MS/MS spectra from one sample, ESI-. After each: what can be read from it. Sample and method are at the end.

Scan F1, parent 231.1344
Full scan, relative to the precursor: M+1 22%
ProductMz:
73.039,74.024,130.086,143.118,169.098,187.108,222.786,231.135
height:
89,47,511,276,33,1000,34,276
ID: Fragments with one fitting formula: 143.118 C7H15N2O-, 130.086 C6H12NO2-, 73.039 C2H5N2O-. Retention time: 4.2 min. Collision energy 35.

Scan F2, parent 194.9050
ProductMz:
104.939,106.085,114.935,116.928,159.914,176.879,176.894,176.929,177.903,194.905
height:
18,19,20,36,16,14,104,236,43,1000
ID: Reads as inorganic or metal-containing ion. Retention time: 4.1 min. Collision energy 35.

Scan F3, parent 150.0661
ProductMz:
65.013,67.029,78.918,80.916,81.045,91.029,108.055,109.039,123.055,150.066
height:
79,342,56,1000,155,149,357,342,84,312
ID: Mass differences fit C2H2O to 108.055. Fragments with one fitting formula: 123.055 C6H7N2O-, 109.039 C5H5N2O-, 108.055 C5H6N3-, 91.029 C5H3N2-, 81.045 C4H5N2-, 67.029 C3H3N2-. Retention time: 4.3 min. Collision energy 35.

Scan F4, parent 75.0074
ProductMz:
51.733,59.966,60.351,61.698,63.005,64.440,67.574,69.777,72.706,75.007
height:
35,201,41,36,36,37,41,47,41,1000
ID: Reads as inorganic or metal-containing ion. A better scan would help confirm this. Retention time: 4.3 min. Collision energy 35.

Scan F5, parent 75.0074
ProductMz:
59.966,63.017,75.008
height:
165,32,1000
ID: Reads as inorganic or metal-containing ion. A better scan would help confirm this. Retention time: 4.1 min. Collision energy 35.

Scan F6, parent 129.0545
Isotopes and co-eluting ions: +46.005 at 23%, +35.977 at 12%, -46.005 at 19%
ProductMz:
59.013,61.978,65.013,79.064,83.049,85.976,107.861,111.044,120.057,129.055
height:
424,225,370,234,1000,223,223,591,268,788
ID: Mass differences fit H2O to 111.044, CH2O2 to 83.049. Fragments with one fitting formula: 111.044 C6H7O2-, 59.013 C2H3O2-. Retention time: 4.1 min. Collision energy 35.

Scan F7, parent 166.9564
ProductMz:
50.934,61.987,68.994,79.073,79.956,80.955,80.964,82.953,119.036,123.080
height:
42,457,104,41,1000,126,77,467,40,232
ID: Reads as inorganic or metal-containing ion. Retention time: 4.3 min. Collision energy 35.

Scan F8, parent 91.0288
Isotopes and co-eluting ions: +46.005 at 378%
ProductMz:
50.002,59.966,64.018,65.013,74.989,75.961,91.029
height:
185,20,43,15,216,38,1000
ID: Mass differences fit HCN to 64.018. Fragments with one fitting formula: 64.018 C4H2N-. Retention time: 4.0 min. Collision energy 35.

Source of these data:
Acquired on: Q Exactive
Study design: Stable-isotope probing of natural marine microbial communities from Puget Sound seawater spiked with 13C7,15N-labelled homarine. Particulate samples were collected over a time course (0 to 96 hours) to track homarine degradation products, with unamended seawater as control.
Setting: Puget Sound seawater, 8 m depth, summer
Latitude and longitude as deposited: 48.15 N, 123.01 W
Time: 48 hours
Dose: 90 nM
Material: marine particulate matter on filter
Method: HILIC negative mode DDA
Treatment: 13C7,15N-labelled homarine
Project: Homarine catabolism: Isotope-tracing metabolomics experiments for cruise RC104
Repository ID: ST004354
